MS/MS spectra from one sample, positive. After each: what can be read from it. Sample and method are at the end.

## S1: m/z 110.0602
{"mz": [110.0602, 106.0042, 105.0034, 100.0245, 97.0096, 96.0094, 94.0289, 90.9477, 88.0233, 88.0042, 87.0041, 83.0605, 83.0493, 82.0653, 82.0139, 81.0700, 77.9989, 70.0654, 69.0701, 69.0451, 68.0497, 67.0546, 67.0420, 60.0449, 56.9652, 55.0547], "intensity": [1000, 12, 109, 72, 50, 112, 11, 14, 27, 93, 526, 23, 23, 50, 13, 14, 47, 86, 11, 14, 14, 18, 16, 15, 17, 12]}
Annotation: Ion formula probably C6H8NO+. This spectrum alone may not be enough to confirm it. Eluted at 4.5 min.

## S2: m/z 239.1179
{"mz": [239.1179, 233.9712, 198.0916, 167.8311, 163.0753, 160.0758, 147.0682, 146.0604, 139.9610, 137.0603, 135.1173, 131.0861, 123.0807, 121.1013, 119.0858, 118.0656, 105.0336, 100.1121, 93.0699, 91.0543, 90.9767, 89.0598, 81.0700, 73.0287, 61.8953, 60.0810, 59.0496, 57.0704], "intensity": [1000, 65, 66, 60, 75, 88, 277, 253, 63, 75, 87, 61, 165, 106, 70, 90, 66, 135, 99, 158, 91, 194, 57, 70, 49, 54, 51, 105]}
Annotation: Likely formula C15H14N2O ([M+H]+, ion C15H15N2O+). A better scan would help confirm this. Estimated probability 0.73. Eluted at 4.5 min.
Peak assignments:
239.1179: C15H15N2O+ (precursor)
198.0916: C13H12NO+ (loss of C2H3N)
160.0758: C10H10NO+ (loss of C5H5N)
147.0682: C9H9NO+•
146.0604: C9H8NO+ (loss of C6H7N)
131.0861: C10H11+
123.0807: C8H11O+
119.0858: C9H11+
118.0656: C8H8N+
105.0336: C7H5O+
93.0699: C7H9+
91.0543: C7H7+
81.0700: C6H9+
59.0496: C3H7O+
57.0704: C4H9+

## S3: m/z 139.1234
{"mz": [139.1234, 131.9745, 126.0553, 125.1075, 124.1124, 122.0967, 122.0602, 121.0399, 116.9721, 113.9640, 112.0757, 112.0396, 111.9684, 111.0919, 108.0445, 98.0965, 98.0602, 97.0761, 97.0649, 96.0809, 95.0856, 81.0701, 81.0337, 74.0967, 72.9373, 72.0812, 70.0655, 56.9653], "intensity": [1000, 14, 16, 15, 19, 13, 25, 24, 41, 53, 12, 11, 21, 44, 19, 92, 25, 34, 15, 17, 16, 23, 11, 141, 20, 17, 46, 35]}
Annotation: Ion formula probably C8H15N2+. A better scan would help confirm this. Estimated probability 0.87. Eluted at 4.5 min.
Peak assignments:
139.1234: C8H15N2+ (precursor)
125.1075: C7H13N2+ (loss of CH2)
122.0967: C8H12N+ (loss of NH3)
111.0919: C6H11N2+ (loss of C2H4)
98.0965: C6H12N+ (loss of C2H3N)
97.0761: C5H9N2+ (loss of C3H6)
96.0809: C6H10N+ (loss of C2H5N)
95.0856: C7H11+ (loss of CH4N2)
81.0701: C6H9+ (loss of C2H6N2)
74.0967: C4H12N+ (loss of C4H3N)
72.0812: C4H10N+ (loss of C4H5N)
70.0655: C4H8N+ (loss of C4H7N)

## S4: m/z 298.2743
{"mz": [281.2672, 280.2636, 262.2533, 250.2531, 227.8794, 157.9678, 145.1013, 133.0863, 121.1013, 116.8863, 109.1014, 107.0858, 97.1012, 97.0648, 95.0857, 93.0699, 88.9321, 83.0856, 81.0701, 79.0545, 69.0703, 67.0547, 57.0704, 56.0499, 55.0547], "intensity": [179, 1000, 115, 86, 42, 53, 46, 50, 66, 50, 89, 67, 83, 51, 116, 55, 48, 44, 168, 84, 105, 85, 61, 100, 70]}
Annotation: A weak lead: SPB 18:2;O2, C18H35NO2, [M+H]+. Estimated probability 0.59. Eluted at 4.5 min.
Peak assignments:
280.2636: C18H34NO+ (loss of H2O)
262.2533: C18H32N+ (loss of 2 H2O)
250.2531: C17H32N+ (loss of CH4O2)
145.1013: C11H13+
121.1013: C9H13+
109.1014: C8H13+
107.0858: C8H11+
97.1012: C7H13+
97.0648: C6H9O+
95.0857: C7H11+
93.0699: C7H9+
83.0856: C6H11+
81.0701: C6H9+
79.0545: C6H7+
69.0703: C5H9+
67.0547: C5H7+
57.0704: C4H9+
56.0499: C3H6N+
55.0547: C4H7+

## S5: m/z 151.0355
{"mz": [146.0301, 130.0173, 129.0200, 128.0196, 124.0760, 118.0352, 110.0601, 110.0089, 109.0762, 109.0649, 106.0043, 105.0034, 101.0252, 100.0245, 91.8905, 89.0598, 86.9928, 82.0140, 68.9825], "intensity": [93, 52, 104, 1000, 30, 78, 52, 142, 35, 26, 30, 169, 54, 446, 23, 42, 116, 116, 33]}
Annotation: Likely magnesium adduct ion: MgC5H7N2O2+. Estimated probability 0.79. Eluted at 4.6 min.

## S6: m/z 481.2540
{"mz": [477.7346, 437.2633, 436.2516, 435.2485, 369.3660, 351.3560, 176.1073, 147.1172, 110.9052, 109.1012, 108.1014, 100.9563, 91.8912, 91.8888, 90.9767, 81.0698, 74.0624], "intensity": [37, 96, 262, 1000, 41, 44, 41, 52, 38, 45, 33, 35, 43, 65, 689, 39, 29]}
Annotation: Mass differences fit CH2O2 to 435.2485. Low-mass fragments fit 147.1172 C11H15+. No formula scored well. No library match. Eluted at 4.6 min.

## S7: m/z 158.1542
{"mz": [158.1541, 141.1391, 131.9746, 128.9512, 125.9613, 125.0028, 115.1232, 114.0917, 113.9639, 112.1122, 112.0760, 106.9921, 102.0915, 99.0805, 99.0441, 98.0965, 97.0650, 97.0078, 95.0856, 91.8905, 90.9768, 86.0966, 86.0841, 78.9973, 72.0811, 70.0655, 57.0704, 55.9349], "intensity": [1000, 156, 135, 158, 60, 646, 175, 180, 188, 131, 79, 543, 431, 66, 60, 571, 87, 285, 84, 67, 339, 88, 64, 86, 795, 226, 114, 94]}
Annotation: Ion formula probably C9H20NO+. Eluted at 4.6 min.

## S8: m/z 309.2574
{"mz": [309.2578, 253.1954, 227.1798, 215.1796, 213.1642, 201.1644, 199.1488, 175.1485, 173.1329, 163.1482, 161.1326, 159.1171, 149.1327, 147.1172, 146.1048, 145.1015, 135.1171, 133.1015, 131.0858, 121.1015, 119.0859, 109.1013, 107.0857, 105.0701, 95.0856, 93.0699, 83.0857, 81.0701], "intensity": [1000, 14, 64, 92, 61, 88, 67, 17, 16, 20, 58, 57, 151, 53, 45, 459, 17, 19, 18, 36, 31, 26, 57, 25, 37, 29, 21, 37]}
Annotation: Ion formula probably C23H33+. This spectrum alone may not be enough to confirm it. Estimated probability 0.61. Eluted at 4.7 min.
Peak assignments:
309.2578: C23H33+ (precursor)
227.1798: C17H23+ (loss of C6H10)
215.1796: C16H23+ (loss of C7H10)
213.1642: C16H21+ (loss of C7H12)
201.1644: C15H21+
199.1488: C15H19+
163.1482: C12H19+
161.1326: C12H17+
159.1171: C12H15+
149.1327: C11H17+
147.1172: C11H15+
145.1015: C11H13+
133.1015: C10H13+
121.1015: C9H13+
119.0859: C9H11+
109.1013: C8H13+
107.0857: C8H11+
105.0701: C8H9+
95.0856: C7H11+
93.0699: C7H9+
83.0857: C6H11+
81.0701: C6H9+

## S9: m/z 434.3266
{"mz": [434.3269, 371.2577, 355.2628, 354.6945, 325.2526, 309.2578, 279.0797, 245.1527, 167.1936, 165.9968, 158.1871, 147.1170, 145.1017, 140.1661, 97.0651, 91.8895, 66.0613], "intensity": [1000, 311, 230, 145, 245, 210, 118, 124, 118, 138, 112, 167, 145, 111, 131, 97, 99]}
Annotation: Ion formula probably C26H44NO4+. Estimated probability 0.81. Eluted at 4.7 min.
Structure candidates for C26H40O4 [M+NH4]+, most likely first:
CCC1C2=CC(=O)CCC2(C)C2CCC3(C)C(C(C)COC(C)=O)CCC3C2C1O: 8%
CCOC(=O)CCC(C)C1CCC2C3C(=O)CC4CCCCC4(C)C3CC(=O)C12C: 6%
CCOC(=O)CCC(C)C1CCC2C3CC(=O)C4CC(=O)CCC4(C)C3CCC12C: 6%
CCOC(=O)C1CCC2C3CCC4CC(=O)C(CC)CCC4(C)C3CCC2(C)C1=O: 3%
not listed: 77%
Peak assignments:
434.3269: C26H44NO4+ (precursor)
371.2577: C24H35O3+ (loss of C2H9NO)
355.2628: C24H35O2+ (loss of C2H9NO2)
325.2526: C23H33O+
309.2578: C23H33+
147.1170: C11H15+
145.1017: C11H13+
97.0651: C6H9O+

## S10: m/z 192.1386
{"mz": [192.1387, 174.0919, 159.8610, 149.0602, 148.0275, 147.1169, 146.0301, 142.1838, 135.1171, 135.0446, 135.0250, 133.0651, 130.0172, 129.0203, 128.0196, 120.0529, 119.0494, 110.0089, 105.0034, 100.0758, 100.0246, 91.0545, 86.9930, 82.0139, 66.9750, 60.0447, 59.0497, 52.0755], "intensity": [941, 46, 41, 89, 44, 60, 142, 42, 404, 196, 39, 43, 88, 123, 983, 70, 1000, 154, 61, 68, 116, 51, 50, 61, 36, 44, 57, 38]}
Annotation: Ion formula probably C12H18NO+. Eluted at 4.7 min.

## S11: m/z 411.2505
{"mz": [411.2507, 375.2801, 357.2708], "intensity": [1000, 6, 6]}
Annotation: Ion formula probably C24H36NaO4+. A better scan would help confirm this. Eluted at 4.8 min.

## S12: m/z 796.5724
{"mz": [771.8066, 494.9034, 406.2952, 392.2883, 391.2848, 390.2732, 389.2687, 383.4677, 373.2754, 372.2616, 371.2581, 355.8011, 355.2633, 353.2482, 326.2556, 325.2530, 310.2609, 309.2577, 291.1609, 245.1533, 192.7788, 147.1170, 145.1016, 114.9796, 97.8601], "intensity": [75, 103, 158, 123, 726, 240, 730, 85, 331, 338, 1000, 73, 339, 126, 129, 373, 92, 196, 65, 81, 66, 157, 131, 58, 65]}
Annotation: Ion formula probably C48H78NO8+. Estimated probability 0.61. Eluted at 4.8 min.
Structure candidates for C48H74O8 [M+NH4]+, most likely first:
CC(CCC(=O)O)C1CCC2C3CCC4CC(OC(=O)CCC(C)C5CCC6C7C(O)CC8CC(O)CCC8(C)C7CC(=O)C56C)CCC4(C)C3CC(=O)C12C (in silico): 13%
not listed: 87%
Peak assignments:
406.2952: C24H40NO4+
391.2848: C24H39O4+
389.2687: C24H37O4+
373.2754: C24H37O3+
371.2581: C24H35O3+
355.2633: C24H35O2+
353.2482: C24H33O2+
325.2530: C23H33O+
309.2577: C23H33+
245.1533: C16H21O2+
147.1170: C11H15+
145.1016: C11H13+

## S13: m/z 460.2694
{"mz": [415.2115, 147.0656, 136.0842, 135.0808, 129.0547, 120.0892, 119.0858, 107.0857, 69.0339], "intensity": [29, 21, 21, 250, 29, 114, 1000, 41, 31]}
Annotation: Low-mass fragments fit 135.0808 C9H11O+, 119.0858 C9H11+. No formula scored well. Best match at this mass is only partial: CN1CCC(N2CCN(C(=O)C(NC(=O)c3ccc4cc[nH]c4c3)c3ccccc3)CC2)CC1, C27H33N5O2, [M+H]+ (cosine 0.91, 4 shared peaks). Eluted at 4.8 min.

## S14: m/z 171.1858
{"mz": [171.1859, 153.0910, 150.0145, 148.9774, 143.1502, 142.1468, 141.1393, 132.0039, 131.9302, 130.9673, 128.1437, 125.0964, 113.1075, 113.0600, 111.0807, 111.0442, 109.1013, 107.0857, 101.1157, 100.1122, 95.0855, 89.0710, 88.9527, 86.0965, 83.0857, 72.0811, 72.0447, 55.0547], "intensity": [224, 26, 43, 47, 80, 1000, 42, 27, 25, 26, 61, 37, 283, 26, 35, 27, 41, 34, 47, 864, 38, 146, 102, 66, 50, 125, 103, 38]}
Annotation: Likely formula C10H22N2 ([M+H]+, ion C10H23N2+). Estimated probability 0.87. Eluted at 4.9 min.
Structure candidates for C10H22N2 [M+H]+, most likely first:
N,N,N',N'-tetraethylethene-1,2-diamine, CCN(C=CN(CC)CC)CC: 17%
not listed: 83%
Peak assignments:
171.1859: C10H23N2+ (precursor)
141.1393: C8H17N2+ (loss of C2H6)
128.1437: C8H18N+ (loss of C2H5N)
113.1075: C6H13N2+ (loss of C4H10)
100.1122: C6H14N+ (loss of C4H9N)
86.0965: C5H12N+ (loss of C5H11N)
83.0857: C6H11+ (loss of C4H12N2)
72.0811: C4H10N+ (loss of C6H13N)

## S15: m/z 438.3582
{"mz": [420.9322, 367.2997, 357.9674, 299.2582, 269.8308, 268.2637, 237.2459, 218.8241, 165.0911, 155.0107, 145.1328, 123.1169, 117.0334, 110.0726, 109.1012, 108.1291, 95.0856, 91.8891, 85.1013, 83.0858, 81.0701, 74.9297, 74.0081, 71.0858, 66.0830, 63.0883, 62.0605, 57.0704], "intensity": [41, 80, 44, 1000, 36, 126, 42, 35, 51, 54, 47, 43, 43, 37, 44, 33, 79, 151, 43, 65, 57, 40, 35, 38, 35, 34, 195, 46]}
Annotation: Likely formula C26H44O4 ([M+NH4]+, ion C26H48NO4+). A better scan would help confirm this. Estimated probability 0.71. Eluted at 5.0 min.
Peak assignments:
367.2997: C26H39O+ (loss of H9NO3)
299.2582: C18H35O3+
268.2637: C17H34NO+
165.0911: C10H13O2+
123.1169: C9H15+
117.0334: C8H5O+
109.1012: C8H13+
95.0856: C7H11+
85.1013: C6H13+
83.0858: C6H11+
81.0701: C6H9+
57.0704: C4H9+

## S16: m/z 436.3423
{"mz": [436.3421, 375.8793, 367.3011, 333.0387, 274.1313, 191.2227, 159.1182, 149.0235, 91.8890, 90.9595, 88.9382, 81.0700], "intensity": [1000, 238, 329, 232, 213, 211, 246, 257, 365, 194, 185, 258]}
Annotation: Ion formula probably C26H46NO4+. Eluted at 5.0 min.

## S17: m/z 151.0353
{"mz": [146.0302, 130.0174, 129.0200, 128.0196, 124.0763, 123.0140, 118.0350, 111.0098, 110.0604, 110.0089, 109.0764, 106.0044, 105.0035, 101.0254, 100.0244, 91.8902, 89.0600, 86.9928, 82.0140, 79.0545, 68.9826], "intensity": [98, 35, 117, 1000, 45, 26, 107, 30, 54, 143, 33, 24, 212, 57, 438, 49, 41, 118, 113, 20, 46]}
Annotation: Likely magnesium adduct ion: MgC5H7N2O2+. Estimated probability 0.79. Eluted at 5.0 min.

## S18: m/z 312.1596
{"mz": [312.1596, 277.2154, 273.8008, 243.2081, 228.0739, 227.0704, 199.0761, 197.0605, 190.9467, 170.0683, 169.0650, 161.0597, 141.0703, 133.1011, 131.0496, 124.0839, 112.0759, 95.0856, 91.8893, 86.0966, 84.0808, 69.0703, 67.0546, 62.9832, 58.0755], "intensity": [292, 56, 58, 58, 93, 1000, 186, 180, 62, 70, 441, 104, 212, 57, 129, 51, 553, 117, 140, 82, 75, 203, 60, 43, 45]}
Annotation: Likely Piperettine, O=C(C=CC=CC=Cc1ccc2c(c1)OCO2)N1CCCCC1 (C19H21NO3, [M+H]+). Likely class: Benzodioxoles. Estimated probability 0.71. Eluted at 5.0 min.
Structure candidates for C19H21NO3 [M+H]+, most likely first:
Piperettine, O=C(C=CC=CC=Cc1ccc2c(c1)OCO2)N1CCCCC1: 71%
not listed: 29%
Peak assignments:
312.1596: C19H22NO3+ (precursor)
227.0704: C14H11O3+ (piece *C(=O)C=CC=CC=Cc1ccc2c(c1)OCO2)
199.0761: C13H11O2+ (piece *C=CC=CC=Cc1ccc2c(c1)OCO2)
197.0605: C13H9O2+
169.0650: C12H9O+
161.0597: C10H9O2+
141.0703: C11H9+
133.1011: C10H13+
131.0496: C9H7O+
112.0759: C6H10NO+ (piece *C(=O)N1CCCCC1)
95.0856: C7H11+
86.0966: C5H12N+ (piece *N1CCCCC1)
84.0808: C5H10N+ tetrahydropyridinium (piperidine type)
69.0703: C5H9+
67.0546: C5H7+

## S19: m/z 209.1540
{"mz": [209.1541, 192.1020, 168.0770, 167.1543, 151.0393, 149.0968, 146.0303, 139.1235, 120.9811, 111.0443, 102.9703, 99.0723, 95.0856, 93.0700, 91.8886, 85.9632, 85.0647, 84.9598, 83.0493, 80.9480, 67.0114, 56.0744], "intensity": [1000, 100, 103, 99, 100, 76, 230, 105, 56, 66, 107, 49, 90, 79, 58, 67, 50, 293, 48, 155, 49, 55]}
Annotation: Ion formula probably C13H21O2+. A better scan would help confirm this. Much of the strong signal is not assigned to this ion. Eluted at 5.0 min.

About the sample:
Organism: Homo sapiens
Mass spectrometer: Q Exactive
Preparation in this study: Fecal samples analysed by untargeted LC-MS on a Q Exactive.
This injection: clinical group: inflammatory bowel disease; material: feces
Title: IBD Stool Samples Metabolomics
Keywords: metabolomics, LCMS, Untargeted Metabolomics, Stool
